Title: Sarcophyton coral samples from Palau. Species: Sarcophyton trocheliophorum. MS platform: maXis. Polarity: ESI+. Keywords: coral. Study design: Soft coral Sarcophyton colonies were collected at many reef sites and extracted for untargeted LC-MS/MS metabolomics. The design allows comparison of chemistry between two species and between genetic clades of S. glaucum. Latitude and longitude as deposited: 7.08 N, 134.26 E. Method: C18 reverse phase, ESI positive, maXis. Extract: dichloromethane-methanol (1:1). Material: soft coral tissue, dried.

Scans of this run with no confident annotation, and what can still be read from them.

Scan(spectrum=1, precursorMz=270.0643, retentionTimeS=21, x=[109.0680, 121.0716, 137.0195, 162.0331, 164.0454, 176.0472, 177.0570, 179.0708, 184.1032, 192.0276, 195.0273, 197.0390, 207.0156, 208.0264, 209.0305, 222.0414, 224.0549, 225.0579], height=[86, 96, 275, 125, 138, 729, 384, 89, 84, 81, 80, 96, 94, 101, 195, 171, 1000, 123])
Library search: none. Formula: undetermined.

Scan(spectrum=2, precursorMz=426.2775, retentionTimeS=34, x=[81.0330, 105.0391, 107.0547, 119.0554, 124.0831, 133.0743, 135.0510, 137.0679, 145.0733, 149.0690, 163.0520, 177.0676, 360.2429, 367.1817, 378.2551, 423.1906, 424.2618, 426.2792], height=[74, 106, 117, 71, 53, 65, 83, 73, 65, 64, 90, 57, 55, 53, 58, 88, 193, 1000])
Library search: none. Formula: undetermined.

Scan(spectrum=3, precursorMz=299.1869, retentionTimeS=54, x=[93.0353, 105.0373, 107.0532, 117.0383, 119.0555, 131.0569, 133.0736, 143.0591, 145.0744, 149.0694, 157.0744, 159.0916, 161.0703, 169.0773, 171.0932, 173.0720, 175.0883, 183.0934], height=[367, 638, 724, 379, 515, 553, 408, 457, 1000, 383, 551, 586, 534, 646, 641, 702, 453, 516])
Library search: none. Formula: undetermined.

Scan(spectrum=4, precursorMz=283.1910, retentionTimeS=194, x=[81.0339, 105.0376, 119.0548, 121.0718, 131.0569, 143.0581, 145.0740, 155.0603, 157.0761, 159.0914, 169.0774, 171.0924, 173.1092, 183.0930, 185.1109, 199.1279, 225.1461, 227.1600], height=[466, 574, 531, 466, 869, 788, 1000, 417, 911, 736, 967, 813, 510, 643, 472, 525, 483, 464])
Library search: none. Formula: undetermined. By mass alone: 157.0761 C10H9N2+, 81.0339 C5H5O+.

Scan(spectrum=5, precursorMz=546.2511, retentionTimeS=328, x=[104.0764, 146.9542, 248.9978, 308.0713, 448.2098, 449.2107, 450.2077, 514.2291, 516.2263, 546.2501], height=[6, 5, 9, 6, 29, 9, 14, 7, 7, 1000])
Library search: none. Candidate ion formulas, none certain: C27H41NNaO7S+ (score 0.15, explains 72%).

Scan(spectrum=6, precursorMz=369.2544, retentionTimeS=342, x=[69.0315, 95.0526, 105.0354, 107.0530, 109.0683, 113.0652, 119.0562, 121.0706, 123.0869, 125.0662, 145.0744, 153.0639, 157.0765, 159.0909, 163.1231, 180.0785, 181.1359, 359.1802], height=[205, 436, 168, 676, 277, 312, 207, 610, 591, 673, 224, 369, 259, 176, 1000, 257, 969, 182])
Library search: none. Formula: undetermined. By mass alone: 163.1231 C10H15N2+, 157.0765 C10H9N2+.

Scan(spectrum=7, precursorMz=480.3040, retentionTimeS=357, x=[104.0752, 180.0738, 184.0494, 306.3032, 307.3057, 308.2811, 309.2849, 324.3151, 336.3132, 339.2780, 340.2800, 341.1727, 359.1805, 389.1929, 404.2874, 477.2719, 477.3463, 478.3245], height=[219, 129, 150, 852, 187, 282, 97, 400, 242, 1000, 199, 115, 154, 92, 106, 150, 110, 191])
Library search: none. Formula: undetermined.

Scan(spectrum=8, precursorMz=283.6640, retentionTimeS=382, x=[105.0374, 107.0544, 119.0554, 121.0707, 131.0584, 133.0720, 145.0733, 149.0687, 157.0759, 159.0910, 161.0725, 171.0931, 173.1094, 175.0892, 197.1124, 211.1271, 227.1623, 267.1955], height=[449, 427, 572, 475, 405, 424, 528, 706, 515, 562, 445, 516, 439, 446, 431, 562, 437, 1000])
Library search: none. Formula: undetermined.

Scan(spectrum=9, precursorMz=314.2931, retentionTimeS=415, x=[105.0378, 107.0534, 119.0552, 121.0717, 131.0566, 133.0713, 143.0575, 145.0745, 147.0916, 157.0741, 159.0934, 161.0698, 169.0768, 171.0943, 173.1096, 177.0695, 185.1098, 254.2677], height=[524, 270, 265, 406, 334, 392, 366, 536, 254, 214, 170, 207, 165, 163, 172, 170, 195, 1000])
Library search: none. Formula: undetermined.

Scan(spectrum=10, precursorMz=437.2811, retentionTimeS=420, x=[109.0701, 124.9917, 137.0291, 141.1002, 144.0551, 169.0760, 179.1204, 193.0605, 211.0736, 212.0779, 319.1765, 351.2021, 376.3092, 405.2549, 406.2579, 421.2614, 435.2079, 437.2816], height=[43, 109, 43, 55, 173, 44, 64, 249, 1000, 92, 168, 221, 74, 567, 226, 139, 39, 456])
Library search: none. Formula: undetermined. Losses from the precursor: CH4O to 405.2549. By mass alone: 144.0551 C8H6N3+.

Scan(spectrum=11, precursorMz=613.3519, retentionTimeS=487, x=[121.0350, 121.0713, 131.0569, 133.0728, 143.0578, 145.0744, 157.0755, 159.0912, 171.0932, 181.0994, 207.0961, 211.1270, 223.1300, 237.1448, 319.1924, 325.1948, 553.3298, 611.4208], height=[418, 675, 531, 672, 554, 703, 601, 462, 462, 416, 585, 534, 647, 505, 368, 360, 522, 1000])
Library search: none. Formula: undetermined. Losses from the precursor: C2H4O2 to 553.3298. By mass alone: 157.0755 C10H9N2+.

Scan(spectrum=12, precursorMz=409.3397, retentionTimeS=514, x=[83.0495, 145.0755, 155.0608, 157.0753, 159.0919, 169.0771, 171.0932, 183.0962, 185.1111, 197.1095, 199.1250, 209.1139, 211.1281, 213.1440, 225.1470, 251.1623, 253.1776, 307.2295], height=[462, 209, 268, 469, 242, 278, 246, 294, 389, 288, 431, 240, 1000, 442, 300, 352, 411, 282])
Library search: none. Formula: undetermined. By mass alone: 155.0608 C10H7N2+, 83.0495 C5H7O+.

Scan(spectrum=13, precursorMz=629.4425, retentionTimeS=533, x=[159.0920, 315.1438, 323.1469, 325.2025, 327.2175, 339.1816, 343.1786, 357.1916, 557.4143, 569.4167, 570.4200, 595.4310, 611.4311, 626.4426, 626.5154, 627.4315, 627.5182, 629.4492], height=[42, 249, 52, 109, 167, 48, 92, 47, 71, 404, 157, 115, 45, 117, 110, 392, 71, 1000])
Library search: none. Formula: undetermined. Losses from the precursor: H2O to 611.4311.

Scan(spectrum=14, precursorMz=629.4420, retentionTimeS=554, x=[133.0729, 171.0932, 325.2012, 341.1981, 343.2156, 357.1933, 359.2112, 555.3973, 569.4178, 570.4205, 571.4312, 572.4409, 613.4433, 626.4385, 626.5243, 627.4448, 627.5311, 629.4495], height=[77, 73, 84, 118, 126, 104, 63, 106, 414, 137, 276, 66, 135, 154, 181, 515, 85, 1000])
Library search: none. Formula: undetermined.

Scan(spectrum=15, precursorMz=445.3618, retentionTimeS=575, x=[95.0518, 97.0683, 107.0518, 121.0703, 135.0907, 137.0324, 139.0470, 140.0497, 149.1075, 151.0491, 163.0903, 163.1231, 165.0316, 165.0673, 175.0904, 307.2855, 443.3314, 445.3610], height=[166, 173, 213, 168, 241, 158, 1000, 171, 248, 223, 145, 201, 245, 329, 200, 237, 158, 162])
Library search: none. Formula: undetermined. By mass alone: 163.1231 C10H15N2+, 149.1075 C9H13N2+.

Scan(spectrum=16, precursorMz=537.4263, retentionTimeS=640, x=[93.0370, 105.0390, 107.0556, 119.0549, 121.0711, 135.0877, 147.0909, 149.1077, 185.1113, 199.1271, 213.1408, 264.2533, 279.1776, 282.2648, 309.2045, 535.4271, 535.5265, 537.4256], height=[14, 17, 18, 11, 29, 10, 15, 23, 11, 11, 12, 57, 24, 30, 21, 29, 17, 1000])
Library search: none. Formula: undetermined. By mass alone: 149.1077 C9H13N2+.

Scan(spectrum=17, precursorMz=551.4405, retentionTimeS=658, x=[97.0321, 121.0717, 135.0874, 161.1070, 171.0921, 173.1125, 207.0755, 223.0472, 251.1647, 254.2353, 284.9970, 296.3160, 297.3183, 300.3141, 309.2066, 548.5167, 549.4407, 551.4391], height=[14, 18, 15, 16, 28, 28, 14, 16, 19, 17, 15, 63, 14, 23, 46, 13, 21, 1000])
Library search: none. Formula: undetermined. By mass alone: 161.1070 C10H13N2+.

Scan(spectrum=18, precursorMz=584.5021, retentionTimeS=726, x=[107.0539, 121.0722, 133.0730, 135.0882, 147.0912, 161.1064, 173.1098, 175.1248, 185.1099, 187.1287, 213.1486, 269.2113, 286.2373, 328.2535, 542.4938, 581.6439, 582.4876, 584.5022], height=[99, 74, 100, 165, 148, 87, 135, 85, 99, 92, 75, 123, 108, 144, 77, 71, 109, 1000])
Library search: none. Formula: undetermined.
